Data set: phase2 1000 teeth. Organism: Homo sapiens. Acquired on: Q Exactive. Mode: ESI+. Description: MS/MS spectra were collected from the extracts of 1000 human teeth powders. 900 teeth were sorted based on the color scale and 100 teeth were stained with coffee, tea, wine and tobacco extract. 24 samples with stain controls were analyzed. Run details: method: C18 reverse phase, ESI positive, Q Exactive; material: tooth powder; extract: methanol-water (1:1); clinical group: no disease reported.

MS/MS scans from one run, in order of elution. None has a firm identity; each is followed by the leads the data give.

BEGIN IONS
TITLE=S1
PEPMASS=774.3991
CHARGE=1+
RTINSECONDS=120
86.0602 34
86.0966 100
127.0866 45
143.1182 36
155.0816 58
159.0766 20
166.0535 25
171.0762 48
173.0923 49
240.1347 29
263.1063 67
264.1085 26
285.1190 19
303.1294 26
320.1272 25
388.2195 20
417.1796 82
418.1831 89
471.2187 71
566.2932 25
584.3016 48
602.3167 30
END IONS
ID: Small ions: 173.0923 C7H13N2O3+, 171.0762 C7H11N2O3+, 159.0766 C6H11N2O3+, 155.0816 C7H11N2O2+, 143.1182 C7H15N2O+, 127.0866 C6H11N2O+, 86.0966 C5H12N+, 86.0602 C4H8NO+. Commonly read as 86.0966 (leucine or isoleucine immonium), though other structures fit.

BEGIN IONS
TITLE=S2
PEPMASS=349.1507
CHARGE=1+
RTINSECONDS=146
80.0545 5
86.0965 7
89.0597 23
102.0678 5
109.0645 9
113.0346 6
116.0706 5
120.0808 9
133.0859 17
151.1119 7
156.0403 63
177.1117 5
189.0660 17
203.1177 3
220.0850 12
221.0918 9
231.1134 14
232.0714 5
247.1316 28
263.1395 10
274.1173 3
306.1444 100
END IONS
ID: Tentative composition C16H21N4O5+. Confidence 0.53.
Assigned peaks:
86.0965: C5H12N+
89.0597: C4H9O2+
109.0645: C7H9O+
113.0346: C4H5N2O2+
116.0706: C5H10NO2+
120.0808: C8H10N+
133.0859: C6H13O3+
151.1119: C10H15O+
156.0403: C5H6N3O3+
177.1117: C8H17O4+
189.0660: C10H9N2O2+
220.0850: C11H12N2O3+•
221.0918: C11H13N2O3+
231.1134: C13H15N2O2+
232.0714: C11H10N3O3+
247.1316: C13H17N3O2+•
263.1395: C14H19N2O3+ (C2H2N2O2 lost)
306.1444: C15H20N3O4+ (HNCO lost)

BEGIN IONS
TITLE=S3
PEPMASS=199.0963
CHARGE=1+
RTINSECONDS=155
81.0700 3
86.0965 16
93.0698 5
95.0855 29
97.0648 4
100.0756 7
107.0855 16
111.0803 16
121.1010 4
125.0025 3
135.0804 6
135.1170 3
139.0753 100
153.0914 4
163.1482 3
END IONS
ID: Mass differences fit C2H4O2 to 139.0753. Small ions: 135.0804 C9H11O+, 111.0803 C7H11O+, 107.0855 C8H11+, 95.0855 C7H11+, 93.0698 C7H9+.

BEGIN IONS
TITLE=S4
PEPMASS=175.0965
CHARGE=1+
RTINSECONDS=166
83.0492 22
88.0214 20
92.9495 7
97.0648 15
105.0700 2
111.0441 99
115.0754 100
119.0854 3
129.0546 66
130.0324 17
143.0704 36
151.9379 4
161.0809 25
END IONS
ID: [M+H]+ of C8H14O4, probably Dimethyl adipate, COC(=O)CCCCC(=O)OC. Class: Fatty Acyls. Confidence 0.74.
Ranked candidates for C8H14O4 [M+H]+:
Dimethyl adipate, COC(=O)CCCCC(=O)OC: 0.74
not listed: 0.26
Assigned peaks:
83.0492: C5H7O+ (C3H8O3 lost)
97.0648: C6H9O+ (C2H6O3 lost)
111.0441: C6H7O2+ (C2H8O2 lost)
115.0754: C6H11O2+ (piece *CCCCC(=O)OC)
129.0546: C6H9O3+ (C2H6O lost)
143.0704: C7H11O3+ (CH4O lost)
161.0809: C7H13O4+ (CH2 lost)

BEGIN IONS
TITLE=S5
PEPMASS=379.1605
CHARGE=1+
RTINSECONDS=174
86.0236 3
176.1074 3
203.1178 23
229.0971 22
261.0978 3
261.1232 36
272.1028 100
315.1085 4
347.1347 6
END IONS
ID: Tentative composition C17H23N4O6+. Confidence 0.71.
Ranked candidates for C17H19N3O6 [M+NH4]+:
CON=C(C)c1cccc(Oc2nc(OC)cc(OC)n2)c1C(=O)OC: 0.30
not listed: 0.70
Assigned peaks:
203.1178: C12H15N2O+
229.0971: C13H13N2O2+
261.1232: C14H17N2O3+
272.1028: C14H14N3O3+
347.1347: C16H19N4O5+ (CH4O lost)

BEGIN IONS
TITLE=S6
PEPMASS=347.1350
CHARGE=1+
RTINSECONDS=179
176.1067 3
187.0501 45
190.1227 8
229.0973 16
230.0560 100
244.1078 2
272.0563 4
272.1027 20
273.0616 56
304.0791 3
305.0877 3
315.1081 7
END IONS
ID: C16H19N4O5+; most likely C16H18N4O5 as [M+H]+. No structure assigned. Confidence 0.86.
Assigned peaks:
187.0501: C10H7N2O2+
190.1227: C12H16NO+
229.0973: C13H13N2O2+
230.0560: C11H8N3O3+
272.0563: C14H10NO5+ (C2H9N3 lost)
272.1027: C14H14N3O3+ (C2H5NO2 lost)
273.0616: C12H9N4O4+ (C4H10O lost)
315.1081: C15H15N4O4+ (CH4O lost)

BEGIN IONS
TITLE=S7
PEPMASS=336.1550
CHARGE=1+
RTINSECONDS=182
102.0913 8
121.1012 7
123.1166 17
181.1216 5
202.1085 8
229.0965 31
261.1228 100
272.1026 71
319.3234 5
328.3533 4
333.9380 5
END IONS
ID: C16H22N3O5+; most likely C16H21N3O5 as [M+H]+. No structure assigned. Confidence 0.80.
Assigned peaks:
102.0913: C5H12NO+
121.1012: C9H13+
123.1166: C9H15+
181.1216: C11H17O2+
202.1085: C9H16NO4+
229.0965: C13H13N2O2+
261.1228: C14H17N2O3+ (C2H5NO2 lost)
272.1026: C14H14N3O3+ (C2H8O2 lost)

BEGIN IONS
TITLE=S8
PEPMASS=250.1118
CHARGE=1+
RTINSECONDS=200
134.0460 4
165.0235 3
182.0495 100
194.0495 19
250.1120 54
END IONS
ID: [M+H]+ of C11H15N5S; best candidate, uncertain: N-(3-methylbut-2-enyl)-2-methylsulfanyl-7H-purin-6-amine, CSc1nc(NCC=C(C)C)c2[nH]cnc2n1. Confidence 0.61.
Ranked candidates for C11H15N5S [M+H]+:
N-(3-methylbut-2-enyl)-2-methylsulfanyl-7H-purin-6-amine, CSc1nc(NCC=C(C)C)c2[nH]cnc2n1: 0.61
not listed: 0.39
Assigned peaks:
134.0460: C5H4N5+
182.0495: C6H8N5S+ (C5H8 lost)
194.0495: C7H8N5S+ (C4H8 lost)
250.1120: C11H16N5S+ (precursor)
